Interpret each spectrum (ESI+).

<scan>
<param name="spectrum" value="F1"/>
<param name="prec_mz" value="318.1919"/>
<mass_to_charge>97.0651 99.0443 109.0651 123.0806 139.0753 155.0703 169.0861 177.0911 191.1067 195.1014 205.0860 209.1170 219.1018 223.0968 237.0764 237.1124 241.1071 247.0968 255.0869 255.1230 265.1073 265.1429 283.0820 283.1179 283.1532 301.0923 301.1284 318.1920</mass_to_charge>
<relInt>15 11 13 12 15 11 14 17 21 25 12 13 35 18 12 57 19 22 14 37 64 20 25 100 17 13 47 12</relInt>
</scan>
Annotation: Ion formula probably C15H28NO6+. RT = 3.5 min.
Fragment ions: m/z 97.0651 C6H9O+ | m/z 99.0443 C5H7O2+ | m/z 109.0651 C7H9O+ | m/z 123.0806 C8H11O+ | m/z 139.0753 C8H11O2+ | m/z 155.0703 C8H11O3+ | m/z 169.0861 C9H13O3+ | m/z 191.1067 C12H15O2+ | m/z 205.0860 C12H13O3+ | m/z 209.1170 C12H17O3+ | m/z 219.1018 C13H15O3+ (loss of C2H13NO3) | m/z 223.0968 C12H15O4+ (loss of C3H13NO2) | m/z 237.1124 C13H17O4+ (loss of C2H11NO2) | m/z 241.1071 C12H17O5+ (loss of C3H11NO) | m/z 255.1230 C13H19O5+ (loss of C2H9NO) | m/z 265.1429 C15H21O4+ (loss of 2 H2O + NH3) | m/z 283.1532 C15H23O5+ (loss of H2O + NH3) | m/z 318.1920 C15H28NO6+ (precursor)

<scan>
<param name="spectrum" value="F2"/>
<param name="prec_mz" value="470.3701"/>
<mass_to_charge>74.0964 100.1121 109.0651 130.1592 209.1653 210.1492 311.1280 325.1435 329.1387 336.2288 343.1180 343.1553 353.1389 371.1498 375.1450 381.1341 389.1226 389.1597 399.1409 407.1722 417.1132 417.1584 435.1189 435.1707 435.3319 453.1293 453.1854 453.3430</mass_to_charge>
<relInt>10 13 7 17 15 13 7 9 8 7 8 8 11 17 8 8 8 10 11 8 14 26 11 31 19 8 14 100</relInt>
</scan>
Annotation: [M+NH4]+ of C24H44N4O4; a weak lead is O=C1CCCCC(=O)NCCCCCCNC(=O)CCCCC(=O)NCCCCCCN1 or something close to it. RT = 3.7 min.
Fragment ions: m/z 74.0964 C4H12N+ | m/z 100.1121 C6H14N+ | m/z 109.0651 C7H9O+ | m/z 130.1592 C8H20N+ | m/z 209.1653 C12H21N2O+ | m/z 210.1492 C12H20NO2+ | m/z 435.3319 C24H43N4O3+ (loss of H2O + NH3) | m/z 453.3430 C24H45N4O4+ (loss of NH3)
Ranked candidates for C24H44N4O4 [M+NH4]+: O=C1CCCCC(=O)NCCCCCCNC(=O)CCCCC(=O)NCCCCCCN1 (27%) | O=C1CCCCCNC(=O)CCCCCNC(=O)CCCCCNC(=O)CCCCCN1 (4%) | not listed (69%)

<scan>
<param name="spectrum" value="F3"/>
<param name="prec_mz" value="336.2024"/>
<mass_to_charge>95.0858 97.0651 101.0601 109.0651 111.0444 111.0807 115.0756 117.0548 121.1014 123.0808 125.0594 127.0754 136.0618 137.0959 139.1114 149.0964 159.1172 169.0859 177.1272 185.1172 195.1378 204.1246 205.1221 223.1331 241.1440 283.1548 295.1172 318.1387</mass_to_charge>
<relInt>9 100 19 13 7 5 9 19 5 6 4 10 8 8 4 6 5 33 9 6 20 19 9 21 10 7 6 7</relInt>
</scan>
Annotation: C15H30NO7+; most likely C15H26O7 as [M+NH4]+. No structure assigned. RT = 3.7 min.
Fragment ions: m/z 95.0858 C7H11+ | m/z 97.0651 C6H9O+ | m/z 101.0601 C5H9O2+ | m/z 109.0651 C7H9O+ | m/z 111.0444 C6H7O2+ | m/z 111.0807 C7H11O+ | m/z 115.0756 C6H11O2+ | m/z 117.0548 C5H9O3+ | m/z 121.1014 C9H13+ | m/z 123.0808 C8H11O+ | m/z 125.0594 C7H9O2+ | m/z 127.0754 C7H11O2+ | m/z 137.0959 C9H13O+ | m/z 139.1114 C9H15O+ | m/z 149.0964 C10H13O+ | m/z 159.1172 C12H15+ | m/z 169.0859 C9H13O3+ | m/z 177.1272 C12H17O+ | m/z 185.1172 C10H17O3+ | m/z 195.1378 C12H19O2+ | m/z 204.1246 C9H18NO4+ | m/z 205.1221 C13H17O2+ | m/z 223.1331 C13H19O3+ | m/z 241.1440 C13H21O4+ (loss of C2H9NO3) | m/z 283.1548 C15H23O5+ (loss of 2 H2O + NH3)

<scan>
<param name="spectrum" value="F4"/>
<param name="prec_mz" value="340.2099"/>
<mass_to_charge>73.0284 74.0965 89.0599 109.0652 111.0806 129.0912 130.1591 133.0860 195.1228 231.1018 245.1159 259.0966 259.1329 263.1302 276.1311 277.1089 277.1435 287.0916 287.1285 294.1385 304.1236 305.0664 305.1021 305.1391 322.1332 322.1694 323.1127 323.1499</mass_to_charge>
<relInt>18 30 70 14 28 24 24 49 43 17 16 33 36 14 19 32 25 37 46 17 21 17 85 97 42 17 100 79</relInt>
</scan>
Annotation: Ion formula probably C18H30NO5+. The call may need more than this one scan. Much of the strong signal is not assigned to this ion. RT = 3.8 min

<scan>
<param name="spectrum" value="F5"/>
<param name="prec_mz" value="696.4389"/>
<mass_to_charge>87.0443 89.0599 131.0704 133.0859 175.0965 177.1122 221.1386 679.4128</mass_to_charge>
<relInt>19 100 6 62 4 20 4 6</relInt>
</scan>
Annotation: Likely HO-PEG15-OH, OCCOCCOCCOCCOCCOCCOCCOCCOCCOCCOCCOCCOCCOCCOCCO (C30H62O16, [M+NH4]+). RT = 3.8 min.
Fragment ions: m/z 87.0443 C4H7O2+ | m/z 89.0599 C4H9O2+ from *CCOCCO | m/z 131.0704 C6H11O3+ | m/z 133.0859 C6H13O3+ from *CCOCCOCCO | m/z 175.0965 C8H15O4+ | m/z 177.1122 C8H17O4+ from *CCOCCOCCOCCO | m/z 679.4128 C30H63O16+ (loss of NH3)
Ranked candidates for C30H62O16 [M+NH4]+: HO-PEG15-OH, OCCOCCOCCOCCOCCOCCOCCOCCOCCOCCOCCOCCOCCOCCOCCO (89%) | not listed (11%)

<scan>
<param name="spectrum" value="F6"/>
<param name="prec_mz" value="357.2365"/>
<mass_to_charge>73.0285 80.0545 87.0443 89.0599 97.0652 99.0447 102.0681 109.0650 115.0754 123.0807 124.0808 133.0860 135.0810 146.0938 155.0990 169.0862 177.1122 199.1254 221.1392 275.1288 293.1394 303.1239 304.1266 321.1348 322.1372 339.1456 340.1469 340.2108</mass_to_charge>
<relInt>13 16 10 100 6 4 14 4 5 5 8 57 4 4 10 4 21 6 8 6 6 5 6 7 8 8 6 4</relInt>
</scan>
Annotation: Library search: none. Ranked ion formulas (unconfirmed): C18H33N2O5+ 0.31. By mass alone: 89.0599 C4H9O2+, 87.0443 C4H7O2+, 73.0285 C3H5O2+. Commonly read as 89.0599 (polyethylene glycol unit), though other structures fit. RT = 3.8 min

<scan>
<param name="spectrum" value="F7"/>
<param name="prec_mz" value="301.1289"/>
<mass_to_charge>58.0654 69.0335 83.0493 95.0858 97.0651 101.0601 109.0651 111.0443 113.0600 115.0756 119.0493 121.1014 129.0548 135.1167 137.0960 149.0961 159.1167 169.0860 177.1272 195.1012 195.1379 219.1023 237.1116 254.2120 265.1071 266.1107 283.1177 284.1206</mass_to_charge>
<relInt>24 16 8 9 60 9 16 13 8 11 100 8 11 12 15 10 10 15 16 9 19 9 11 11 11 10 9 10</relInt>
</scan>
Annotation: [M+H]+ of C14H20O7; a weak lead is Cc1ccc(C(=O)OCC(O)C(O)C(O)C(O)CO)cc1 or something close to it. RT = 3.8 min.
Fragment ions: m/z 69.0335 C4H5O+ | m/z 83.0493 C5H7O+ | m/z 95.0858 C7H11+ | m/z 97.0651 C6H9O+ | m/z 101.0601 C5H9O2+ | m/z 109.0651 C7H9O+ | m/z 111.0443 C6H7O2+ | m/z 113.0600 C6H9O2+ | m/z 115.0756 C6H11O2+ | m/z 119.0493 C8H7O+ | m/z 121.1014 C9H13+ | m/z 129.0548 C6H9O3+ | m/z 135.1167 C10H15+ | m/z 137.0960 C9H13O+ | m/z 149.0961 C10H13O+ | m/z 159.1167 C12H15+ | m/z 169.0860 C9H13O3+ | m/z 177.1272 C12H17O+ | m/z 195.1012 C11H15O3+ | m/z 195.1379 C12H19O2+ | m/z 219.1023 C13H15O3+ (loss of CH6O4) | m/z 237.1116 C13H17O4+ (loss of CH2O2 + H2O) | m/z 265.1071 C14H17O5+ (loss of 2 H2O) | m/z 283.1177 C14H19O6+ (loss of H2O)
Ranked candidates for C14H20O7 [M+H]+: Cc1ccc(C(=O)OCC(O)C(O)C(O)C(O)CO)cc1 (24%) | Cc1ccccc1C(=O)OCC(O)C(O)C(O)C(O)CO (8%) | not listed (68%)

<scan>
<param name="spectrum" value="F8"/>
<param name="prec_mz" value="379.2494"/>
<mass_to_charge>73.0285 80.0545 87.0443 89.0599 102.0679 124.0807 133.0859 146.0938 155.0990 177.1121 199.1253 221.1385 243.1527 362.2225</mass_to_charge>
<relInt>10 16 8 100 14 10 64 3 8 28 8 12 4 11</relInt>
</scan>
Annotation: Ion formula probably C22H35O5+. RT = 3.8 min.
Fragment ions: m/z 73.0285 C3H5O2+ | m/z 87.0443 C4H7O2+

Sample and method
Species named by the depositors: Cyanobacteria
Mass spectrometer: Q Exactive
Preparation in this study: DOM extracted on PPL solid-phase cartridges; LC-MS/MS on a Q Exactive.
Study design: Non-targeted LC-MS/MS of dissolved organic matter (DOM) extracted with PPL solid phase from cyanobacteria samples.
Extract: PPL solid phase extraction
Material: dissolved organic matter PPL extract
Dataset: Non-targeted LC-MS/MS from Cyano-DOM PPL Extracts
